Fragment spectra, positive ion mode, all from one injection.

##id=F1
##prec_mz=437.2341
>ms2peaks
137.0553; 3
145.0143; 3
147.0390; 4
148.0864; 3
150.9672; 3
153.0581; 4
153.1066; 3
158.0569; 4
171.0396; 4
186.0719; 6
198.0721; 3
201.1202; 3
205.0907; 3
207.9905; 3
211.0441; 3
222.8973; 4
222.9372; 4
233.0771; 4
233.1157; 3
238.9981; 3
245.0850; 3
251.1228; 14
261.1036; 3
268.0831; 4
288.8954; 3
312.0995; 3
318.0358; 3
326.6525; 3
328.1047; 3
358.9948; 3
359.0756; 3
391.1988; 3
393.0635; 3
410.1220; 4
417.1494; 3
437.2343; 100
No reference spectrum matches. No confident formula. Low-mass fragments fit 171.0396 C6H7N2O4+, 148.0864 C8H10N3+. Retention time: 3.1 min.

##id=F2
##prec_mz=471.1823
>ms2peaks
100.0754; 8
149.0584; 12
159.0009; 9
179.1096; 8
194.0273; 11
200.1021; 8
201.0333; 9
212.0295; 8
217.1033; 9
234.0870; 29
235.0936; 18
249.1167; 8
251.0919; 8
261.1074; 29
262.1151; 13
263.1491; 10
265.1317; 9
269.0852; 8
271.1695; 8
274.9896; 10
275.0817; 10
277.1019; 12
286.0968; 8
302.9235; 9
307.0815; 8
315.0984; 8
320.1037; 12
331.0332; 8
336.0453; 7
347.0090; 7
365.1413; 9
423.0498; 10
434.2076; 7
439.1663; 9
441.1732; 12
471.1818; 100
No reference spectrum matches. No confident formula. Precursor loses CH2O to 441.1732. Low-mass fragments fit 100.0754 C5H10NO+. Retention time: 3.2 min.

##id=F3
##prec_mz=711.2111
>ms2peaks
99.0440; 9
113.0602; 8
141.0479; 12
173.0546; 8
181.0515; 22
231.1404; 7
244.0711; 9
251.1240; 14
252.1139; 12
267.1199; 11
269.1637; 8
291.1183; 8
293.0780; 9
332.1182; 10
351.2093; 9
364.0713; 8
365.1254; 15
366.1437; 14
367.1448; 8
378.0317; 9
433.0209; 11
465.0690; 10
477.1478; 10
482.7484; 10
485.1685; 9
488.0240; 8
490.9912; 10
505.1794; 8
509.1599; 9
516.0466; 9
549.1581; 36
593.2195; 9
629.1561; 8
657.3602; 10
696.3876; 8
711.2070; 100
Best ion formula, uncertain: C30H40NaO18+. A better scan would help confirm this. Retention time: 3.5 min.
Peaks: 711.2070: precursor; 509.1599: C22H30NaO12+; 485.1685: C15H33O17+; 433.0209: C13H14NaO15+; 351.2093: C27H27+; 332.1182: C25H16O+•; 293.0780: C16H14NaO4+; 291.1183: C14H20NaO5+; 267.1199: C12H20NaO5+; 252.1139: C17H16O2+•; 251.1240: C12H20NaO4+; 113.0602: C6H9O2+; 99.0440: C5H7O2+

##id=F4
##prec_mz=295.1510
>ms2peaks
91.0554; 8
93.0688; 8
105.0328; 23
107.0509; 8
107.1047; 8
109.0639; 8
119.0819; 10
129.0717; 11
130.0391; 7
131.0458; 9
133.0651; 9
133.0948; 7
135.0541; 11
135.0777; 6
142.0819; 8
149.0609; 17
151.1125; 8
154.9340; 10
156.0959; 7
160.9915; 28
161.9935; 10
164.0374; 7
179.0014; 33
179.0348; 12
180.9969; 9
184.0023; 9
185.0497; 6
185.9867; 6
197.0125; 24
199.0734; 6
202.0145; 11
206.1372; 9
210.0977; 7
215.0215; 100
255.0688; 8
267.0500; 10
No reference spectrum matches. No confident formula. Low-mass fragments fit 130.0391 C7H4N3+, 93.0688 C7H9+. Retention time: 4.1 min.

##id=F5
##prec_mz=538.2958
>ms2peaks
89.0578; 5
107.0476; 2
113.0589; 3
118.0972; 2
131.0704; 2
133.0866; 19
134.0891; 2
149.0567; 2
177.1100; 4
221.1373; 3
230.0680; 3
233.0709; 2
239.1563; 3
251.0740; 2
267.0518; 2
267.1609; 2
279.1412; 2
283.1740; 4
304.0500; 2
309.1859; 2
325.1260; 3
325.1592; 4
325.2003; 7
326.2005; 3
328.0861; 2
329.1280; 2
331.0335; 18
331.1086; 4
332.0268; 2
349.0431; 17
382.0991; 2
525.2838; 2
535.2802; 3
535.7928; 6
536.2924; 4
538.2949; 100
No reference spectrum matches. No confident formula. Low-mass fragments fit 131.0704 C6H11O3+, 118.0972 C4H12N3O+. Retention time: 4.1 min.

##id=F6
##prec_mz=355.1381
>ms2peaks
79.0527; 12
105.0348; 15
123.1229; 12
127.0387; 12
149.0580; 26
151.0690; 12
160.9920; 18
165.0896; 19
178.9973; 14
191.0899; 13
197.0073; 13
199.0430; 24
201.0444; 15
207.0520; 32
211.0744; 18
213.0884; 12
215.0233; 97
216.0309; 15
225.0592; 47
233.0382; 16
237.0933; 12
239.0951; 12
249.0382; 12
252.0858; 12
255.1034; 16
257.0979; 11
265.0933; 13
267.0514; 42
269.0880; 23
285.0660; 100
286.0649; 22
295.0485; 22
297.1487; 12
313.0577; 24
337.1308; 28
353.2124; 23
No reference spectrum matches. No confident formula. Low-mass fragments fit 127.0387 C6H7O3+. Retention time: 4.1 min.

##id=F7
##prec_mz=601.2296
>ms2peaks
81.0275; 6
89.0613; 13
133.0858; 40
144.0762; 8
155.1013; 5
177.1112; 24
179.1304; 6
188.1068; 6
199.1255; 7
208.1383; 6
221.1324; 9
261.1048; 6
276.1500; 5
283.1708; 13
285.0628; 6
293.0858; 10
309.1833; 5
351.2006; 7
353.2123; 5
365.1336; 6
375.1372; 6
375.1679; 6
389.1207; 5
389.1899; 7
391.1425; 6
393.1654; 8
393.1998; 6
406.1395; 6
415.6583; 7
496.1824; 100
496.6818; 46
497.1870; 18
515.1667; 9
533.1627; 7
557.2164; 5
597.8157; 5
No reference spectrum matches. No confident formula. Low-mass fragments fit 144.0762 C5H10N3O2+, 133.0858 C6H13O3+. Commonly read as 133.0858 (polyethylene glycol unit), though other structures fit. Retention time: 4.1 min.

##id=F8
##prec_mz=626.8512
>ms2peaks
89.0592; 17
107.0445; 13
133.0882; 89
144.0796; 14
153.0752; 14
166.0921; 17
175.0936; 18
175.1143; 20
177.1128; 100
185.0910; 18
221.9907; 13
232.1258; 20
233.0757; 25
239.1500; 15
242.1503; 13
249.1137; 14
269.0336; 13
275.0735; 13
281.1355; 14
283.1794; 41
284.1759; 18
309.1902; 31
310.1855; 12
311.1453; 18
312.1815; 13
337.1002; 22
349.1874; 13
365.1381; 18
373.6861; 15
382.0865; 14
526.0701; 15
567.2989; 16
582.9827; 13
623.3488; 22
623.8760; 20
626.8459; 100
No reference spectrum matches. No confident formula. Low-mass fragments fit 144.0796 C10H10N+, 89.0592 C4H9O2+. Commonly read as 89.0592 (polyethylene glycol unit), though other structures fit. Retention time: 4.2 min.

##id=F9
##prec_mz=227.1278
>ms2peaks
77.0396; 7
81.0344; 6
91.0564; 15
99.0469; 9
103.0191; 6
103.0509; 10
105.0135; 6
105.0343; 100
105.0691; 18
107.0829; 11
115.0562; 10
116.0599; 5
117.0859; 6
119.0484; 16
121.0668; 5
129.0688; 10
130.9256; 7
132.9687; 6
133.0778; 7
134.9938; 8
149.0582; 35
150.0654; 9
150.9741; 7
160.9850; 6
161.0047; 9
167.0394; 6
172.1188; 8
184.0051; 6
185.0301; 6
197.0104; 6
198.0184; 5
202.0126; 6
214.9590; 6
Composition C12H19O4+; not identified further. A better scan would help confirm this. Retention time: 4.5 min.

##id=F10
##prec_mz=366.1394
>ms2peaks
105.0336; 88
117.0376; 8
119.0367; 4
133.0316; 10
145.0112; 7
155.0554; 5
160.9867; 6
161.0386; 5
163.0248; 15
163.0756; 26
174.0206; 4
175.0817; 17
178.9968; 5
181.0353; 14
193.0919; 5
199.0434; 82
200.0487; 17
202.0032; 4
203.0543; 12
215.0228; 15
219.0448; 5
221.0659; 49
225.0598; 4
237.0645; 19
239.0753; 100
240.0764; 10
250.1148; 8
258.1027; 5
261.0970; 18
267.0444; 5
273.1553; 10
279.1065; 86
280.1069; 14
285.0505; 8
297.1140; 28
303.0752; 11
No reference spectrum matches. Formula candidates: C15H28NO5S2+ (score 0.23, explains 82%). Retention time: 4.9 min.

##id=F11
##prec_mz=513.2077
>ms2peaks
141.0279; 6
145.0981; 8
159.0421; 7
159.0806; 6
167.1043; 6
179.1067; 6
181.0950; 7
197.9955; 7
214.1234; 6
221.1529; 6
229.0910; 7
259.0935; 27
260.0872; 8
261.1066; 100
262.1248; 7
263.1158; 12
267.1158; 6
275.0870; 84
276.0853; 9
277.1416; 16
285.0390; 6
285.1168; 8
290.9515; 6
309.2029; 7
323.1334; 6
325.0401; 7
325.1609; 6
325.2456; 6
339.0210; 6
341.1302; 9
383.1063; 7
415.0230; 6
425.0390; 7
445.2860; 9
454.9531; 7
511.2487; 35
Best ion formula, uncertain: C26H34NaO9+. Some main peaks are unassigned, so the spectrum may be mixed. Retention time: 5.1 min.

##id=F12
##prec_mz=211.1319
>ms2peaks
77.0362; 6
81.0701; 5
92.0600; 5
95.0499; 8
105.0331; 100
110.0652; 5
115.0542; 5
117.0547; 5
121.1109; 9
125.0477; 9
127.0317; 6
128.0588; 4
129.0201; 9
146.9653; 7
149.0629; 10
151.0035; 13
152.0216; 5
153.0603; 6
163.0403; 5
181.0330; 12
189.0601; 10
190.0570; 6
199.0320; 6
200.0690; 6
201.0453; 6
Best ion formula, uncertain: C12H19O3+. Retention time: 5.2 min.
Peaks: 117.0547: C5H9O3+ (loss of C7H10); 115.0542: C9H7+ (loss of C3H12O3); 105.0331: C7H5O+; 81.0701: C6H9+

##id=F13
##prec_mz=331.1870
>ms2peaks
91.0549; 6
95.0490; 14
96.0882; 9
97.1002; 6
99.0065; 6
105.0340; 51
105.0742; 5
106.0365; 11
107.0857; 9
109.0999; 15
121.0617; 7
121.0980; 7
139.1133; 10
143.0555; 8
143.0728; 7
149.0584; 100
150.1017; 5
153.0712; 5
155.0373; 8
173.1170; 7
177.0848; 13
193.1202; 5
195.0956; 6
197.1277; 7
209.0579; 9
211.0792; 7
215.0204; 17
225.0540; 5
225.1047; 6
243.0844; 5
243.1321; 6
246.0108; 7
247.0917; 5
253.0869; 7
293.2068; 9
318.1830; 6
Best ion formula, uncertain: C18H28NaO4+. The call may need more than this one scan. Retention time: 5.3 min.
Ranked candidates for C18H28O4 [M+Na]+: 2-(2-heptoxyethoxy)ethyl benzoate, CCCCCCCOCCOCCOC(=O)c1ccccc1 (35%); not listed (65%)
Peaks: 193.1202: C10H18NaO2+; 173.1170: C9H17O3+; 149.0584: C9H9O2+; 121.0617: C6H10NaO+; 109.0999: C8H13+; 107.0857: C8H11+; 105.0340: C7H5O+; 99.0065: C4H3O3+; 97.1002: C7H13+; 95.0490: C6H7O+; 91.0549: C7H7+

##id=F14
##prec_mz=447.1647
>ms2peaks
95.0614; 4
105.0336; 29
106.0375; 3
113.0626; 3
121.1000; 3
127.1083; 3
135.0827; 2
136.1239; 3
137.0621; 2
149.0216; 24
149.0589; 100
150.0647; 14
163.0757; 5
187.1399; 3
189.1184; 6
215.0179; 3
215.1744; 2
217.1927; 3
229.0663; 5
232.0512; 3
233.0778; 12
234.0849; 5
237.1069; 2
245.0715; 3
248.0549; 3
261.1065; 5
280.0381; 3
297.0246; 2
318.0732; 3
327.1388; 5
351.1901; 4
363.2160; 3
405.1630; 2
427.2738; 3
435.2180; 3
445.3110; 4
Best ion formula, uncertain: C23H27O9+. Another ion of the same compound would help confirm this. Retention time: 5.5 min.
Peaks: 163.0757: C10H11O2+; 149.0589: C9H9O2+; 105.0336: C7H5O+

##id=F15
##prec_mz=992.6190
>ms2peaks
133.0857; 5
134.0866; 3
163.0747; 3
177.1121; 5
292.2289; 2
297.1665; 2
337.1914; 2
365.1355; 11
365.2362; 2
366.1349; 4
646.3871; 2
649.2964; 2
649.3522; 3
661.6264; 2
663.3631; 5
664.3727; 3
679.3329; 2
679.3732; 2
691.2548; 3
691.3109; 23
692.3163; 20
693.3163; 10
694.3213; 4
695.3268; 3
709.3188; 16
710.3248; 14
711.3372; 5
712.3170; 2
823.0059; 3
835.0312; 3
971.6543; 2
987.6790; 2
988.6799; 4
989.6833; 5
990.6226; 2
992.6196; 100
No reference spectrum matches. No confident formula. Low-mass fragments fit 133.0857 C6H13O3+. Commonly read as 133.0857 (polyethylene glycol unit), though other structures fit. Retention time: 7.2 min.

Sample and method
Species: Homo sapiens
Mass spectrometer: maXis
Study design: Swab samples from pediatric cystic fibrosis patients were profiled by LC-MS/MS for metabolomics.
Method: maXis LC-MS/MS
Clinical group: pediatric cystic fibrosis
Study: Pediatric CF samples
